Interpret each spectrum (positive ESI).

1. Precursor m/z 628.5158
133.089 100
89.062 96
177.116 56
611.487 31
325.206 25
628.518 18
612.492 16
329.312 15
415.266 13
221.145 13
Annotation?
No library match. Formula: undetermined. Neutral losses: NH3 to 611.487. Elutes at 8.1 min.

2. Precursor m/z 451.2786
451.280 100 C27H40NaO4+ (precursor)
89.061 12
239.155 6
133.090 6
85.103 5 C6H13+
395.215 5 C23H32NaO4+ (C4H8 lost)
149.061 4 C9H9O2+
177.115 4
448.315 4
321.136 3
Identity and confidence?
Ion formula probably C27H40NaO4+. This ion alone may not settle the call. Elutes at 7.9 min.

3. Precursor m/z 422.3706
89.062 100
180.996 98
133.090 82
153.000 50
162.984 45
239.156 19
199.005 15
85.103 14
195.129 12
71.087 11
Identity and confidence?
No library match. Formula: undetermined. Fragments with one fitting formula: 85.103 C6H13+, 71.087 C5H11+. Elutes at 7.7 min.

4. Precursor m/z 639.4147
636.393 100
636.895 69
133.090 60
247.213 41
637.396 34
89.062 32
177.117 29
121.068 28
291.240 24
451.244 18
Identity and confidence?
Ion formula probably C33H60NaO10+. This scan alone may not settle the call. Elutes at 7.0 min.

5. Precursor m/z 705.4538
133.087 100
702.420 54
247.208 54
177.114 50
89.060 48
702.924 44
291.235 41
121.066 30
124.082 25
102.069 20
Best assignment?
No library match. Formula: undetermined. Fragments with one fitting formula: 89.060 C4H9O2+. Elutes at 6.9 min.

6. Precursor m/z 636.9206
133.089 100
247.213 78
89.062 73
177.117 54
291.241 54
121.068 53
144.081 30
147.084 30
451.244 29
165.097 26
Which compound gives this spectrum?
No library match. Formula: undetermined. Elutes at 7.0 min.

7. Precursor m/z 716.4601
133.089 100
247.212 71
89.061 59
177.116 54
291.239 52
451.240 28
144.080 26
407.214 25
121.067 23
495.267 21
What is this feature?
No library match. Formula: undetermined. Fragments with one fitting formula: 89.061 C4H9O2+. Elutes at 7.0 min.

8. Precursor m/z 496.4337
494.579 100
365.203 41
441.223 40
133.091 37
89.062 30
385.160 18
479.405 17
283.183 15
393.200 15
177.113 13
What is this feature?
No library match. Formula: undetermined. Neutral losses: NH3 to 479.405. Fragments with one fitting formula: 89.062 C4H9O2+. Elutes at 8.1 min.

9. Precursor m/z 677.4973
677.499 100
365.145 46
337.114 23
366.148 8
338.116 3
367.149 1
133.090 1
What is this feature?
Ion formula probably C38H70NaO8+. This ion alone may not settle the call. Elutes at 8.0 min.

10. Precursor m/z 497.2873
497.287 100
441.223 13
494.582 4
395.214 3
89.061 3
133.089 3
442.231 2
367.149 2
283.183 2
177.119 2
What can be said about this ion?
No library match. Formula: undetermined. Neutral losses: C4H8 to 441.223. Fragments with one fitting formula: 89.061 C4H9O2+. Elutes at 7.7 min.

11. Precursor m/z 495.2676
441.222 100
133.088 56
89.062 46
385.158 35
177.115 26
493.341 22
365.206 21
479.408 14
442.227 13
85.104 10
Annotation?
Ion formula probably C30H40O4P+. This scan alone may not settle the call. Elutes at 8.1 min.

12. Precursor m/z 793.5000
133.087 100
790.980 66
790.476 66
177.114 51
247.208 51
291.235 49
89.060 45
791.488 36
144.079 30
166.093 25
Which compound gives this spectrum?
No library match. Formula: undetermined. Fragments with one fitting formula: 89.060 C4H9O2+. Elutes at 6.9 min.

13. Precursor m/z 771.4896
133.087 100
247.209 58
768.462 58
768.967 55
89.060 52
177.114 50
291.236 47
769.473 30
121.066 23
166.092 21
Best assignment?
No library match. Formula: undetermined. Fragments with one fitting formula: 89.060 C4H9O2+. Elutes at 6.9 min.

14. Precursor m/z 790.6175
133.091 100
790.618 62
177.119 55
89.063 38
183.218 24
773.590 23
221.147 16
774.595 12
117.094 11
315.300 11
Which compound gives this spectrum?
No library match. Formula: undetermined. Neutral losses: NH3 to 773.590. Elutes at 7.4 min.

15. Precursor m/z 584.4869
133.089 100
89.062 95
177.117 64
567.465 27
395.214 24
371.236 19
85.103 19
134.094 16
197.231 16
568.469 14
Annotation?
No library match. Formula: undetermined. Neutral losses: NH3 to 567.465. Fragments with one fitting formula: 85.103 C6H13+. Elutes at 8.1 min.

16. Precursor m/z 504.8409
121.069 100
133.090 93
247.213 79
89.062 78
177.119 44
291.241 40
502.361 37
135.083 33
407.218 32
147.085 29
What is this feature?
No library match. Formula: undetermined. Elutes at 7.1 min.

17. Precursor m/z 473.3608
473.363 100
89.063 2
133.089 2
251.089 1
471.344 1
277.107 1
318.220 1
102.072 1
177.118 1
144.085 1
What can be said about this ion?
Ion formula probably C30H49O4+. This scan alone may not settle the call. Elutes at 7.4 min.

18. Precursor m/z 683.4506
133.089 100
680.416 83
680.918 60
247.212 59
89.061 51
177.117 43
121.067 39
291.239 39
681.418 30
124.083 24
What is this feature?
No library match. Formula: undetermined. Fragments with one fitting formula: 89.061 C4H9O2+. Elutes at 7.0 min.

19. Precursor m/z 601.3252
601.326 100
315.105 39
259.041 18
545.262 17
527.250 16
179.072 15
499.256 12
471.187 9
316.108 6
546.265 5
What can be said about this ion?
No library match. Ranked ion formulas (unconfirmed): C30H49O12+ (98% of fragment height). Neutral losses: C4H8 to 545.262. Elutes at 8.3 min.

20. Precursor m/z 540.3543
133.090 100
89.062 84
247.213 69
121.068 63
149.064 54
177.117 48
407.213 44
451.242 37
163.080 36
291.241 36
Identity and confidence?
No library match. Formula: undetermined. Elutes at 7.0 min.

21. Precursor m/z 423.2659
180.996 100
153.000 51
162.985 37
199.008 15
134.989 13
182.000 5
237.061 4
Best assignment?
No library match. Ranked ion formulas (unconfirmed): C23H39N2O3S+ (90% of fragment height). Elutes at 7.5 min.

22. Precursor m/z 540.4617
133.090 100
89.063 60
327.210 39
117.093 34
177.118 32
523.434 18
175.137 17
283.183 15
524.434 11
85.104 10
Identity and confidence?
Ion formula probably C32H62NO5+. This scan alone may not settle the call. Some main peaks are unassigned, so the spectrum may be mixed. Elutes at 7.9 min.

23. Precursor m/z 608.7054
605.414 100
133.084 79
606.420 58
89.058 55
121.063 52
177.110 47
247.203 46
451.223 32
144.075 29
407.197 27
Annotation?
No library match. Formula: undetermined. Fragments with one fitting formula: 144.075 C5H10N3O2+, 89.058 C4H9O2+. Elutes at 6.9 min.

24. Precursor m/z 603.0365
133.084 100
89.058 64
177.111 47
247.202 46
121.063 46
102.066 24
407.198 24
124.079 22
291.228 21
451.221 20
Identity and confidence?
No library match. Formula: undetermined. Fragments with one fitting formula: 89.058 C4H9O2+. Elutes at 6.9 min.

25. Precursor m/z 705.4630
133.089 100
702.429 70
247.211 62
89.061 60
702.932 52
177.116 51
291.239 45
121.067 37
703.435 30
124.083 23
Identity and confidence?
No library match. Formula: undetermined. Fragments with one fitting formula: 89.061 C4H9O2+. Elutes at 7.0 min.

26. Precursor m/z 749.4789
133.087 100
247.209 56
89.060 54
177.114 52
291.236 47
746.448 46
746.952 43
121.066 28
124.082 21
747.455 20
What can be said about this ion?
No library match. Formula: undetermined. Fragments with one fitting formula: 89.060 C4H9O2+. Elutes at 6.9 min.

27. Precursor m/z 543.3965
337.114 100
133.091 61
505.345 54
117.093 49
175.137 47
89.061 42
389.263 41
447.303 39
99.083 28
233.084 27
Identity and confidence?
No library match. Formula: undetermined. Fragments with one fitting formula: 117.093 C6H13O2+, 89.061 C4H9O2+. Elutes at 8.0 min.

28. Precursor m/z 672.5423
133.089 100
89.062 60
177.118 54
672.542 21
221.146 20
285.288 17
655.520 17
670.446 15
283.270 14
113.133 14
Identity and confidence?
Ion formula probably C38H74NO8+. This scan alone may not settle the call. Some main peaks are unassigned, so the spectrum may be mixed. Elutes at 8.1 min.

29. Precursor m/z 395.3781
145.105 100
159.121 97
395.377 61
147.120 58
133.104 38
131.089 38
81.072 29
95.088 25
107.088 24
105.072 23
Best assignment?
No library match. Formula: undetermined. Elutes at 7.9 min.

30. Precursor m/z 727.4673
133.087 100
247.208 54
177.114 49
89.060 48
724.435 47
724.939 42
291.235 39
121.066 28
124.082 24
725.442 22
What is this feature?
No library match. Formula: undetermined. Fragments with one fitting formula: 89.060 C4H9O2+. Elutes at 6.9 min.

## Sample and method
Sample origin: Homo sapiens
Mass spectrometer: maXis
Preparation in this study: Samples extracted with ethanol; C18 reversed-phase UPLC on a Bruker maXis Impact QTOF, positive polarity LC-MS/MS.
Clinical group: healthy late preterm infant
Material: oral cavity swab
Method: C18 RP-UPLC maXis Impact positive mode
